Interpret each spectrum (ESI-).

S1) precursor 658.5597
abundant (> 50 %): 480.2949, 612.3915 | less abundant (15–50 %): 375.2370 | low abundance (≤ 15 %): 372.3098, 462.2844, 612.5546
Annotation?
Best ion formula, uncertain: C38H76NO7-. Much of the strong signal is not assigned to this ion. The spectrum may be mixed. RT 7.8 min. CE 35.

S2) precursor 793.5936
abundant (> 50 %): 725.6046, 747.5877 [C47H80NaO5- loss of CH2O2], 793.5912 [precursor] | less abundant (15–50 %): 265.0606, 325.7793, 347.2181, 644.0034, 675.5657, 747.3970 | low abundance (≤ 15 %): 93.8940, 96.0565, 106.8528, 115.9202, 139.9051, 142.9405, 261.1544
What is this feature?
Best ion formula, uncertain: C48H82NaO7-. This ion alone may not settle the call. RT 8.1 min. CE 35.

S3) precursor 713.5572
abundant (> 50 %): 713.5628 [precursor] | less abundant (15–50 %): 140.0119 [C3H7ClNO3-] | low abundance (≤ 15 %): 128.9237, 158.0770, 209.2266 [C15H29-], 304.9139, 501.4442 [C31H62ClO2-], 545.6190, 577.3643, 641.3068, 667.4095
Annotation?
Best ion formula, uncertain: C41H78ClN2O5-. This ion alone may not settle the call. RT 8.0 min. CE 35.

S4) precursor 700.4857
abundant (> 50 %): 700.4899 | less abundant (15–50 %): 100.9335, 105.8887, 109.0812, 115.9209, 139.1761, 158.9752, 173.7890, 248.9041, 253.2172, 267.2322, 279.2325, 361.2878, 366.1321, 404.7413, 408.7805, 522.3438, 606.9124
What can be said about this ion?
Best ion formula, uncertain: C38H71NO8P-. A better scan would help confirm this. Much of the strong signal is not assigned to this ion. RT 6.3 min. CE 35.

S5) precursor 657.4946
abundant (> 50 %): 657.4956 [precursor] | less abundant (15–50 %): 78.9584 [O3P-], 140.0110 [C2H7NO4P-] | low abundance (≤ 15 %): 92.0020, 112.9847, 119.0231, 177.0898 [C11H13O2-], 192.8910, 204.8329, 248.9594, 452.2878, 568.5996, 627.0105
What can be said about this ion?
C36H70N2O6P-; most likely C36H71N2O6P as [M-H]-. No structure assigned. A better scan would help confirm this. RT 6.2 min. CE 35.

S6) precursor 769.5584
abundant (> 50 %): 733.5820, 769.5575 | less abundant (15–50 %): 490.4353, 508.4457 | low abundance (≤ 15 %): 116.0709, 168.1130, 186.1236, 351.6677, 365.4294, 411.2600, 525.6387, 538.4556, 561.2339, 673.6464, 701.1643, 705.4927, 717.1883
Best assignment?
Mass differences fit HCl to 733.5820. No confident formula. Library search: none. RT 6.3 min. CE 35.

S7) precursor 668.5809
abundant (> 50 %): 622.5755 [C39H76NO4- loss of CH2O2] | less abundant (15–50 %): 364.3554 [C24H46NO-], 383.2521 | low abundance (≤ 15 %): 91.0186, 248.8858, 288.8455, 442.8578
What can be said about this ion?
Best ion formula, uncertain: C40H78NO6-. RT 8.5 min. CE 35.

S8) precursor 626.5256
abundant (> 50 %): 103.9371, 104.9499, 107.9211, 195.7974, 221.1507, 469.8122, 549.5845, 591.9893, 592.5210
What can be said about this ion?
Reads as inorganic or metal-containing ion. RT 8.7 min. CE 35.

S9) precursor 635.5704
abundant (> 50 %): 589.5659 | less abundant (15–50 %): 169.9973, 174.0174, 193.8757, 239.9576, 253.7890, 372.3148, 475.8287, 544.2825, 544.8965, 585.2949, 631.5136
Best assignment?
Reads as inorganic or metal-containing ion. RT 7.8 min. CE 35.

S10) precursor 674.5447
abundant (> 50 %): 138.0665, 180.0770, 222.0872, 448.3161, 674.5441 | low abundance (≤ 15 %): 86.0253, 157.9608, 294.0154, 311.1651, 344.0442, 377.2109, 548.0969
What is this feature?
Tentative formulas, best first: C38H77NO6P-, score 0.56. Assuming C38H77NO6P-: fragments: 448.3161 C23H47NO5P-, 377.2109 C18H34O6P-, 222.0872 C8H17NO4P-, 86.0253 C3H4NO2-. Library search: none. RT 7.0 min. CE 35.

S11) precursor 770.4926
abundant (> 50 %): 267.2314 [C17H31O2-], 702.5056 | less abundant (15–50 %): 255.2313 [C16H31O2-] | low abundance (≤ 15 %): 114.0940, 132.8508, 135.9690, 142.8589, 161.8679, 203.2306, 263.8242, 293.0109, 305.9356, 312.1272, 487.3112, 602.0926, 706.4919, 770.4898 [precursor]
Identity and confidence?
Best ion formula, uncertain: C41H73NO10P-. RT 7.4 min. CE 35.

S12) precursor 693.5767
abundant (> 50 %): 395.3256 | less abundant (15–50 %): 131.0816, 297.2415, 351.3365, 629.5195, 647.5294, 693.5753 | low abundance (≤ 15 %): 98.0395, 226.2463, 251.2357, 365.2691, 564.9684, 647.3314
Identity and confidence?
Mass differences fit C2H6O to 647.5294. Tentative formulas, best first: C41H77N2O6-, score 0.24. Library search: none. RT 7.0 min. CE 35.

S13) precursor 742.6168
abundant (> 50 %): 696.6119 [C42H82NO6- loss of CH2O2] | less abundant (15–50 %): 372.2737 [C20H38NO5-] | low abundance (≤ 15 %): 118.0501 [C4H8NO3-], 150.9915, 189.1769, 227.0031, 265.2154 [C17H29O2-], 277.0811, 315.0123, 328.2551, 350.4271, 371.6745, 436.2057, 466.9638, 507.7173, 610.3845, 712.2946
Identity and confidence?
Best ion formula, uncertain: C43H84NO8-. A better scan would help confirm this. RT 9.1 min. CE 35.

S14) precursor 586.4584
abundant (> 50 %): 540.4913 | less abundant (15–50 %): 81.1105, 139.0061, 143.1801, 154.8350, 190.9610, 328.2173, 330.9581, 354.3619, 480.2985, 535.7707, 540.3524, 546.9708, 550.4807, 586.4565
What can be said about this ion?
Mass differences fit HCl to 550.4807. No confident formula. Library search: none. RT 6.8 min. CE 35.

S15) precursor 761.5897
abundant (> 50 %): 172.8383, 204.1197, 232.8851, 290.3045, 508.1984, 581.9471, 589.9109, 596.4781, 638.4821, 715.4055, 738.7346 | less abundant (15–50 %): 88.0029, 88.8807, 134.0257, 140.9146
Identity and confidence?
Composition C46H81O8-; not identified further. A better scan would help confirm this. Much of the strong signal is not assigned to this ion. RT 7.7 min. CE 35.

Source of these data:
Sample origin: Homo sapiens
MS platform: Obitrap ID-X Tribrid
Sample metadata: time: 219 days post-mortem; material: tibial bone; method: HILIC, negative ESI, metabolomics; decomposition stage: Skeletonised; clinical group: deceased body donor
Dataset: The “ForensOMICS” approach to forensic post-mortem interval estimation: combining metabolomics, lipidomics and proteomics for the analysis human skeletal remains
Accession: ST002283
